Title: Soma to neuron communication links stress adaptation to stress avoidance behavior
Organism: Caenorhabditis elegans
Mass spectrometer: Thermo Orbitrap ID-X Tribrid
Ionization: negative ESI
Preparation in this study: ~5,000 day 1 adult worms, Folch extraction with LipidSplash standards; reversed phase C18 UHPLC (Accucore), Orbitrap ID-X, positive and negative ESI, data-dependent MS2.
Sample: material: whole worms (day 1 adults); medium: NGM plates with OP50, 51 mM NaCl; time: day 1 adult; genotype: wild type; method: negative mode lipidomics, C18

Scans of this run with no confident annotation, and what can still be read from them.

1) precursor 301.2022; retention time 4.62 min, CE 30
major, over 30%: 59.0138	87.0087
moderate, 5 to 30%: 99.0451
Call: Best ion formula, uncertain: C16H29O5-. The spectrum may be mixed.
Peak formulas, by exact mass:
- 59.0138 C2H3O2-
- 87.0087 C3H3O3-
- 99.0451 C5H7O2-

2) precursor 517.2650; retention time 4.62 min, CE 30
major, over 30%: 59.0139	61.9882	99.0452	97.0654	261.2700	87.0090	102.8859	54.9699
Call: Best ion formula, uncertain: C25H41O11-. This ion alone may not settle the call. The spectrum may be mixed.
Peak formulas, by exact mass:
- 59.0139 C2H3O2-
- 87.0090 C3H3O3-
- 97.0654 C6H9O-
- 99.0452 C5H7O2-

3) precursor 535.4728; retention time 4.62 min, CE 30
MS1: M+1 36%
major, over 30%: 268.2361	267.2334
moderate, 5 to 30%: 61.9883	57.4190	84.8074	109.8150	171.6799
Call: Best ion formula, uncertain: C34H63O4-. Some main peaks are unassigned, so the spectrum may be mixed.

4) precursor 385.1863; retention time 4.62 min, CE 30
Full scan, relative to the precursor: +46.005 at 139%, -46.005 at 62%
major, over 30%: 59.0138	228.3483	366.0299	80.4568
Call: Best ion formula, uncertain: C19H29O8-. A better scan would help confirm this. Some main peaks are unassigned, so the spectrum may be mixed.

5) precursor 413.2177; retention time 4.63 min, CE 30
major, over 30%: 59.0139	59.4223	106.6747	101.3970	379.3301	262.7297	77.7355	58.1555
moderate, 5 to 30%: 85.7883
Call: Best ion formula, uncertain: C21H33O8-. Some main peaks are unassigned, so the spectrum may be mixed. The spectrum may be mixed.

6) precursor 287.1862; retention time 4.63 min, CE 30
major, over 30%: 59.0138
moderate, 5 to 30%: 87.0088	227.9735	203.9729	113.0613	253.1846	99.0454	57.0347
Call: Composition C15H27O5-; not identified further. A better scan would help confirm this. The spectrum may be mixed.
Peak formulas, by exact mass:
- 57.0347 C3H5O-
- 59.0138 C2H3O2-
- 87.0088 C3H3O3-
- 99.0454 C5H7O2-
- 113.0613 C6H9O2-

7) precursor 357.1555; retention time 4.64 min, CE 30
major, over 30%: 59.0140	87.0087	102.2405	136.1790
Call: Best ion formula, uncertain: C17H25O8-. The spectrum may be mixed.
Peak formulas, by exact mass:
- 59.0140 C2H3O2-
- 87.0087 C3H3O3-

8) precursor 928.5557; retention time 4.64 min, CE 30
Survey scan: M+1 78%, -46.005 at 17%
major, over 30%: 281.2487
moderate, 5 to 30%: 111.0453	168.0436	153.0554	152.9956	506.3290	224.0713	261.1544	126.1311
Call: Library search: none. No confident formula.

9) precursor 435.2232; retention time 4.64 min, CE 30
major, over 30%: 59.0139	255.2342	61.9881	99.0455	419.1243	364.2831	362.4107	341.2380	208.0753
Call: Best ion formula, uncertain: C20H35O10-. This ion alone may not settle the call. The spectrum may be mixed.

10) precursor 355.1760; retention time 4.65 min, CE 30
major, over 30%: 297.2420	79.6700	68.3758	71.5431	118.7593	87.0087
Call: Best ion formula, uncertain: C18H27O7-. A better scan would help confirm this. Some main peaks are unassigned, so the spectrum may be mixed. The spectrum may be mixed.

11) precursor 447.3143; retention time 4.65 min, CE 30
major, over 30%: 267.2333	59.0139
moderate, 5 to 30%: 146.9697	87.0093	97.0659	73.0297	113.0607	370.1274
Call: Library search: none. Formula candidates: C24H47O5S-, score 0.46; C26H44N2O2P-, score 0.21. The spectrum may be mixed.

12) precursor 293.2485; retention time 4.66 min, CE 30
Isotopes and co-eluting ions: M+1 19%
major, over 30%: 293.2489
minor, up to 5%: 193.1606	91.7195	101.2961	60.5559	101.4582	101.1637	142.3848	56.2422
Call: Composition C19H33O2-; not identified further. A better scan would help confirm this.

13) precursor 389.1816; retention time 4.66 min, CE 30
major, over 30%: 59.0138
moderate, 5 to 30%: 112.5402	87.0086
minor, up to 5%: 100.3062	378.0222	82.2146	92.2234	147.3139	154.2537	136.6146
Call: Composition C18H29O9-; not identified further. The spectrum may be mixed.
Peak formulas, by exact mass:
- 59.0138 C2H3O2-
- 87.0086 C3H3O3-

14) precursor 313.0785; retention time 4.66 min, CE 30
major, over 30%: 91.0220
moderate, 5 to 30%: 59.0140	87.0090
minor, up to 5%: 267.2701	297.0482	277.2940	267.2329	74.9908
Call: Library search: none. Formula candidates: C11H21O6S2-, score 0.37. The spectrum may be mixed.

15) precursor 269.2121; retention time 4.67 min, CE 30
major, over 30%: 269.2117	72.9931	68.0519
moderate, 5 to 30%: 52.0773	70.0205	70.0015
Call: Best ion formula, uncertain: C16H29O3-. The spectrum may be mixed.
